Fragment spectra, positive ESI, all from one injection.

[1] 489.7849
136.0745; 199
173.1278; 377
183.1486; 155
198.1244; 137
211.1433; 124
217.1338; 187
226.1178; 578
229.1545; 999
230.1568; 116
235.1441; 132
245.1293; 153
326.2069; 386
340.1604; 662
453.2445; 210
No confident match or formula. Retention 275 s.

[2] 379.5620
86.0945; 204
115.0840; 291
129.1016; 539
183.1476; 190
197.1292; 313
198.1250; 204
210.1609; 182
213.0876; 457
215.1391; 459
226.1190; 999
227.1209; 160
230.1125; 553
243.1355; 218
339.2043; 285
No annotation. Retention 239 s.

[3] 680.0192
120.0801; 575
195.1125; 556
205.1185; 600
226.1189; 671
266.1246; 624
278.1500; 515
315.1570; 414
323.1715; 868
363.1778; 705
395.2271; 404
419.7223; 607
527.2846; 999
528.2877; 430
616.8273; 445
Low-mass fragments fit 120.0801 C8H10N+. Possible markers: 120.0801 (phenylalanine immonium). Retention 272 s.

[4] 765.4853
147.0753; 55 (C5H11N2O3+)
169.1332; 88 (C9H17N2O+)
185.1647; 65 (C10H21N2O+)
211.1436; 57 (C11H19N2O2+)
213.1598; 167 (C11H21N2O2+)
244.1290; 999
245.1322; 110
310.2123; 114
326.2436; 88
423.2966; 93
440.2501; 287
441.2524; 66
522.3631; 102
765.4877; 114 (C37H65N8O9+ (precursor))
Likely formula C37H64N8O9 ([M+H]+, ion C37H65N8O9+). Estimated probability 0.75. Retention 261 s.

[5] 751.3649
136.0748; 149 (C8H10NO+)
166.0857; 238 (C9H12NO2+)
169.1331; 214 (C9H17N2O+)
197.1280; 289 (C10H17N2O2+)
209.0919; 153 (C10H13N2O3+)
233.1282; 341 (C13H17N2O2+)
261.1234; 550 (C14H17N2O3+)
263.1389; 819 (C14H19N2O3+)
326.1712; 570
360.1917; 289
461.2395; 198
489.2336; 999
490.2373; 270
751.3645; 925 (C38H51N6O10+ (precursor))
Likely CC(C)C(NC(=O)C1CCCN1C(=O)C(N)Cc1ccc(O)cc1)C(=O)NC(CCC(=O)O)C(=O)N1CCCC1C(=O)NC(Cc1ccccc1)C(=O)O or a close isomer (C38H50N6O10, [M+H]+). Likely class: Carboxylic acids and derivatives. Estimated probability 0.78. Retention 253 s.
Chance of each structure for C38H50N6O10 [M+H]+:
- CC(C)C(NC(=O)C1CCCN1C(=O)C(N)Cc1ccc(O)cc1)C(=O)NC(CCC(=O)O)C(=O)N1CCCC1C(=O)NC(Cc1ccccc1)C(=O)O 0.78
- not listed 0.22

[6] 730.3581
183.1499; 137 (C10H19N2O+)
217.1328; 310 (C13H17N2O+)
226.1562; 222 (C16H20N+)
244.1296; 162
244.1659; 973
245.1286; 126
337.2241; 139
340.1304; 225
365.2188; 168
428.2147; 196
484.2762; 383
488.2853; 142
728.3940; 167
730.3580; 999 (C35H52N7O8S+ (precursor))
Likely formula C35H51N7O8S ([M+H]+, ion C35H52N7O8S+). A better scan would help confirm this. Estimated probability 0.90. Retention 243 s.

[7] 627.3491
155.0809; 198 (C7H11N2O2+)
217.1334; 215 (C13H17N2O+)
229.1543; 855 (C11H21N2O3+)
230.1578; 98
245.1281; 169 (C14H17N2O2+)
252.1337; 54 (C12H18N3O3+)
286.1762; 397
287.1786; 62
337.2234; 66
383.2287; 999
384.2325; 217
399.2032; 49 (C21H27N4O4+)
530.2961; 93 (C27H40N5O6+)
627.3485; 194 (C32H47N6O7+ (precursor))
Likely Isoleucine, L-prolyl-phenylalanyl-prolylglycyl-prolyl-, CCC(C)C(NC(=O)C1CCCN1C(=O)CNC(=O)C1CCCN1C(=O)C(Cc1ccccc1)NC(=O)C1CCCN1)C(=O)O or a close isomer (C32H46N6O7, [M+H]+). Likely class: Polypeptides. Estimated probability 0.71. Retention 254 s.
Chance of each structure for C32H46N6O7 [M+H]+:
- Isoleucine, L-prolyl-phenylalanyl-prolylglycyl-prolyl-, CCC(C)C(NC(=O)C1CCCN1C(=O)CNC(=O)C1CCCN1C(=O)C(Cc1ccccc1)NC(=O)C1CCCN1)C(=O)O 0.71
- CC(C)CC(NC(=O)C1CCCN1C(=O)CNC(=O)C1CCCN1C(=O)C(Cc1ccccc1)NC(=O)C1CCCN1)C(=O)O (in silico) 0.03
- not listed 0.26

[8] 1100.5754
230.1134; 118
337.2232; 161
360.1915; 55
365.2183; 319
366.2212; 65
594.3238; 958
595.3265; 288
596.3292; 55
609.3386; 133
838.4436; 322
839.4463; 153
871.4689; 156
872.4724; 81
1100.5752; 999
The ion is C55H78N11O13+. Likely class: Carboxylic acids and derivatives. Estimated probability 0.98. Retention 280 s.

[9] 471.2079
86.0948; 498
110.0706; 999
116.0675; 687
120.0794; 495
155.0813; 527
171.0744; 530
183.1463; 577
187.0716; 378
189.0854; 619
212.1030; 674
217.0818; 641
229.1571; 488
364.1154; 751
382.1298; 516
Low-mass fragments fit 86.0948 C5H12N+. Possible markers: 86.0948 (leucine or isoleucine immonium). Retention 283 s.

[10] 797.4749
197.1283; 179 (C10H17N2O2+)
226.1183; 314 (C10H16N3O3+)
230.1137; 532
325.1875; 319
339.2035; 227
354.1668; 260
438.2710; 271
439.2587; 171
467.2512; 247
468.2475; 363
567.3142; 535
568.3169; 169
680.3973; 332
797.4750; 999 (C37H65N8O11+ (precursor))
Ion formula probably C37H65N8O11+. Estimated probability 0.62. Retention 267 s.

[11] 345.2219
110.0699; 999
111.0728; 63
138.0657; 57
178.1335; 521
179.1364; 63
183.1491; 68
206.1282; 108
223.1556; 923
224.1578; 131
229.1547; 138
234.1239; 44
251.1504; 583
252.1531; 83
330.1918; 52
Probably not a sample metabolite as such: magnesium adduct ion, MgC13H34N2O5Na+. Estimated probability 0.51. Retention 256 s.

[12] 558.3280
98.0594; 11
126.0539; 33
166.0861; 17
167.1177; 16
171.1482; 62 (C9H19N2O+)
195.1123; 46 (C10H15N2O2+)
199.1436; 42 (C10H19N2O2+)
213.1231; 12
263.1392; 926 (C14H19N2O3+)
264.1422; 144
265.1458; 12
360.1918; 999 (C19H26N3O4+)
361.1952; 225
362.1981; 25
Likely CC(C)C(N)C(=O)NC(C(=O)N1CCCC1C(=O)N1CCCC1C(=O)NC(Cc1ccccc1)C(=O)O)C(C)C or a close isomer (C29H43N5O6, [M+H]+). Likely class: Polypeptides. Estimated probability 0.79. Retention 243 s.
Chance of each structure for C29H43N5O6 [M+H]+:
- CC(C)C(N)C(=O)NC(C(=O)N1CCCC1C(=O)N1CCCC1C(=O)NC(Cc1ccccc1)C(=O)O)C(C)C 0.79
- not listed 0.21

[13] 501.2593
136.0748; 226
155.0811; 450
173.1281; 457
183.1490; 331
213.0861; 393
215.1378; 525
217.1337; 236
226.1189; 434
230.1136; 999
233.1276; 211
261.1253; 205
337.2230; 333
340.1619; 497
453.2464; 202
Candidate ion formulas, none certain: C27H37N2O7+, score 0.09. Retention 269 s.

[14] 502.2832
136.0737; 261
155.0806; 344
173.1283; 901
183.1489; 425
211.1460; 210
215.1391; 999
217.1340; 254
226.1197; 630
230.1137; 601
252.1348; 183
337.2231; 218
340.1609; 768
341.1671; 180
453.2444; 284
No confident match or formula. Retention 272 s.

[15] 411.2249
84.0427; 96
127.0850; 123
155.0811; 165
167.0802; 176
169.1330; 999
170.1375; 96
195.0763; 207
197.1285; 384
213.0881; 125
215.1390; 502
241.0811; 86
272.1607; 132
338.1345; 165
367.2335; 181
Losses from the precursor: CO2 to 367.2335. Retention 265 s.

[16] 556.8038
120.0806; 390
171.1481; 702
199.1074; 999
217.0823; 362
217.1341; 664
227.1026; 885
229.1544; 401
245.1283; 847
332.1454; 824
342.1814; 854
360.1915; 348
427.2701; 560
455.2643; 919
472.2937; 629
Low-mass fragments fit 120.0806 C8H10N+. Possible markers: 120.0806 (phenylalanine immonium). Retention 273 s.

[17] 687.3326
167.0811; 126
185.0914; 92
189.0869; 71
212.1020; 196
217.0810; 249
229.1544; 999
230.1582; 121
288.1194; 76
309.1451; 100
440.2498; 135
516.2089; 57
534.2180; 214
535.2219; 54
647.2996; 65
Not annotated. Retention 283 s.

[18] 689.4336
110.0699; 119 (C5H8N3+)
183.1487; 85 (C10H19N2O+)
211.1438; 97 (C11H19N2O2+)
223.1552; 376 (C11H19N4O+)
224.1577; 51
229.1544; 999 (C11H21N2O3+)
230.1578; 121
251.1503; 476
252.1529; 66
439.2903; 226
440.2934; 64
461.2870; 152
462.2897; 47
689.4316; 349 (C34H57N8O7+ (precursor))
Tentatively CC(C)CC(NC(=O)C1CCCN1C(=O)C(CC(C)C)NC(=O)C1CCCN1C(=O)C(CC(C)C)NC(=O)C(N)Cc1cnc[nH]1)C(=O)O or a related isomer (C34H56N8O7, [M+H]+). Estimated probability 0.51. Retention 263 s.
Chance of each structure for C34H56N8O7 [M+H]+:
- CC(C)CC(NC(=O)C1CCCN1C(=O)C(CC(C)C)NC(=O)C1CCCN1C(=O)C(CC(C)C)NC(=O)C(N)Cc1cnc[nH]1)C(=O)O 0.31
- CC(C)CC(N)C(=O)NC(Cc1cnc[nH]1)C(=O)NC(CC(C)C)C(=O)N1CCCC1C(=O)NC(CC(C)C)C(=O)N1CCCC1C(=O)O 0.04
- not listed 0.65

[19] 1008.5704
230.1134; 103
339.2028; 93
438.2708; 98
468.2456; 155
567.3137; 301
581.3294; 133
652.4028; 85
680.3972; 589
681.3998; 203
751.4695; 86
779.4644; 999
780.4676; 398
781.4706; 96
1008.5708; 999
Tentatively CCC(C)C(NC(=O)C(CCC(=O)O)NC(=O)C(CC(C)C)NC(=O)C(CCC(N)=O)NC(=O)C1CCCN1C(=O)C(N)C(C)C)C(=O)NC(C(=O)N1CCCC1C(=O)NC(CC(N)=O)C(=O)O)C(C)C or a related isomer (C46H77N11O14, [M+H]+). Estimated probability 0.64. Retention 253 s.
Chance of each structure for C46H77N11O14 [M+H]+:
- CCC(C)C(NC(=O)C(CCC(=O)O)NC(=O)C(CC(C)C)NC(=O)C(CCC(N)=O)NC(=O)C1CCCN1C(=O)C(N)C(C)C)C(=O)NC(C(=O)N1CCCC1C(=O)NC(CC(N)=O)C(=O)O)C(C)C 0.64
- not listed 0.36

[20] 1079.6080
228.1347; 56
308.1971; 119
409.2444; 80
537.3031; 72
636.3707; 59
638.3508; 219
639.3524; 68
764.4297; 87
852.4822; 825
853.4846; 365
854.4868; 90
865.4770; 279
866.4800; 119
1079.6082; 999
Tentatively CCC(C)C(NC(=O)C(N)CC(N)=O)C(=O)N1CCCC1C(=O)N1CCCC1C(=O)NC(CC(C)C)C(=O)NC(C(=O)NC(CCC(N)=O)C(=O)NC(C(=O)N1CCCC1C(=O)NC(C(=O)O)C(C)C)C(C)O)C(C)O or a related isomer (C49H82N12O15, [M+H]+). Likely class: Polypeptides. Estimated probability 0.51. Retention 247 s.
Chance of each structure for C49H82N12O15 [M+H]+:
- CCC(C)C(NC(=O)C(N)CC(N)=O)C(=O)N1CCCC1C(=O)N1CCCC1C(=O)NC(CC(C)C)C(=O)NC(C(=O)NC(CCC(N)=O)C(=O)NC(C(=O)N1CCCC1C(=O)NC(C(=O)O)C(C)C)C(C)O)C(C)O 0.34
- CC(C)CC(NC(=O)C1CCCN1C(=O)C1CCCN1C(=O)C(CC(C)C)NC(=O)C(N)CC(N)=O)C(=O)NC(C(=O)NC(CCC(N)=O)C(=O)NC(C(=O)N1CCCC1C(=O)NC(C(=O)O)C(C)C)C(C)O)C(C)O (in silico) 0.03
- not listed 0.63

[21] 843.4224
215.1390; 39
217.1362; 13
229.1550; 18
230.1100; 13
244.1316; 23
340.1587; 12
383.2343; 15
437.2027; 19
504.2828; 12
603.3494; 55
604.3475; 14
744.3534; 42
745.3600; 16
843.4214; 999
Likely formula C38H60N8O12 ([M+Na]+, ion C38H60N8NaO12+). This ion alone may not settle the call. Estimated probability 0.85. Retention 267 s.

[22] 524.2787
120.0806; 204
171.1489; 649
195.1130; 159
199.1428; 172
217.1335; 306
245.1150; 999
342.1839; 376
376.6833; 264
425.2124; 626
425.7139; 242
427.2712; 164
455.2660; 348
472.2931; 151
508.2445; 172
Low-mass fragments fit 120.0806 C8H10N+. Possible markers: 120.0806 (phenylalanine immonium). Retention 278 s.

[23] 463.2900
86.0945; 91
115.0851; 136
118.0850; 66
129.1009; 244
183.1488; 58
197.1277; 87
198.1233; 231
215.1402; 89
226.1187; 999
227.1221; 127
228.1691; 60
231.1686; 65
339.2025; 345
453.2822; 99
Low-mass fragments fit 118.0850 C5H12NO2+, 115.0851 C5H11N2O+. Retention 246 s.

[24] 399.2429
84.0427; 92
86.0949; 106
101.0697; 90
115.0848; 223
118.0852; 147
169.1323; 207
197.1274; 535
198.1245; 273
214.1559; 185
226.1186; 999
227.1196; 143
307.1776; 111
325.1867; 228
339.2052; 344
Low-mass fragments fit 118.0852 C5H12NO2+, 115.0848 C5H11N2O+, 101.0697 C4H9N2O+, 86.0949 C5H12N+. Retention 267 s.

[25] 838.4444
183.1487; 88 (C10H19N2O+)
230.1133; 263
245.1286; 111
252.1344; 103
337.2239; 486
338.2267; 86
365.2183; 561
366.2220; 100
577.2981; 74
594.3236; 924
595.3266; 283
609.3383; 250
610.3422; 85
838.4439; 999 (C41H60N9O10+ (precursor))
Tentatively CCC(C)C(NC(=O)C1CCCN1C(=O)CNC(=O)C1CCCN1C(=O)C(Cc1ccccc1)NC(=O)C1CCCN1)C(=O)N1CCCC1C(=O)NC(CC(N)=O)C(=O)O or a related isomer (C41H59N9O10, [M+H]+). Likely class: Peptidomimetics. Estimated probability 0.52. Retention 244 s.
Chance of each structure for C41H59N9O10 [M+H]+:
- CCC(C)C(NC(=O)C1CCCN1C(=O)CNC(=O)C1CCCN1C(=O)C(Cc1ccccc1)NC(=O)C1CCCN1)C(=O)N1CCCC1C(=O)NC(CC(N)=O)C(=O)O 0.52
- CC(C)CC(NC(=O)C1CCCN1C(=O)CNC(=O)C1CCCN1C(=O)C(Cc1ccccc1)NC(=O)C1CCCN1)C(=O)N1CCCC1C(=O)NC(CC(N)=O)C(=O)O (in silico) 0.05
- not listed 0.43

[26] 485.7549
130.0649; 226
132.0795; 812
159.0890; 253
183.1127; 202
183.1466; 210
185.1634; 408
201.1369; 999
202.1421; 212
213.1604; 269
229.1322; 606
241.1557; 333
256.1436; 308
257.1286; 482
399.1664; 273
Low-mass fragments fit 130.0649 C9H8N+. Possible markers: 130.0649 (indole methylene). Retention 274 s.

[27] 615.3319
136.0749; 721 (C8H10NO+)
155.0813; 246 (C7H11N2O2+)
183.1481; 312 (C10H19N2O+)
217.1338; 702 (C13H17N2O+)
235.1435; 445 (C13H19N2O2+)
245.1296; 271 (C19H17+)
252.1339; 225 (C12H18N3O3+)
262.1400; 360
263.1394; 234 (C14H19N2O3+)
337.2230; 577
359.1932; 999
360.1959; 178
365.2201; 408
609.3389; 154
Ion formula probably C27H47N6O10+. This spectrum alone may not be enough to confirm it. Estimated probability 0.62. Retention 266 s.

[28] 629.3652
127.0854; 233 (C6H11N2O+)
155.0806; 499 (C7H11N2O2+)
183.1486; 863 (C10H19N2O+)
211.1439; 686 (C11H19N2O2+)
217.1344; 117 (C13H17N2O+)
229.1541; 105 (C11H21N2O3+)
231.1699; 169 (C11H23N2O3+)
245.1284; 104 (C14H17N2O2+)
284.1389; 230 (C16H18N3O2+)
302.1505; 136
328.2235; 999
329.2258; 183
399.2014; 152 (C21H27N4O4+)
629.3674; 161 (C32H49N6O7+ (precursor))
Tentatively CCC(C)C(NC(=O)C1CCCN1C(=O)C(Cc1ccccc1)NC(=O)C1CCCN1C(=O)CN)C(=O)NC(C(=O)O)C(C)C or a related isomer (C32H48N6O7, [M+H]+). Likely class: Polypeptides. Estimated probability 0.52. Retention 280 s.
Chance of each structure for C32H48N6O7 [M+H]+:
- CCC(C)C(NC(=O)C1CCCN1C(=O)C(Cc1ccccc1)NC(=O)C1CCCN1C(=O)CN)C(=O)NC(C(=O)O)C(C)C 0.42
- CC(C)CC(NC(=O)C1CCCN1C(=O)C(Cc1ccccc1)NC(=O)C1CCCN1C(=O)CN)C(=O)NC(C(=O)O)C(C)C (in silico) 0.07
- not listed 0.51

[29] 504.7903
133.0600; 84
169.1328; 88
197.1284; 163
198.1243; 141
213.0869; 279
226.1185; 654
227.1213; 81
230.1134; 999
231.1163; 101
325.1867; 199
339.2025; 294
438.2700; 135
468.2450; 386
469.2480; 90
No confident match or formula. Retention 253 s.

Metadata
Organism or sample type: Staphylococcus aureus
Instrument: impact
Run details: method: positive polarity, MS2; time: 3.00 h; medium: CA-MHB; strain: D712
Dataset: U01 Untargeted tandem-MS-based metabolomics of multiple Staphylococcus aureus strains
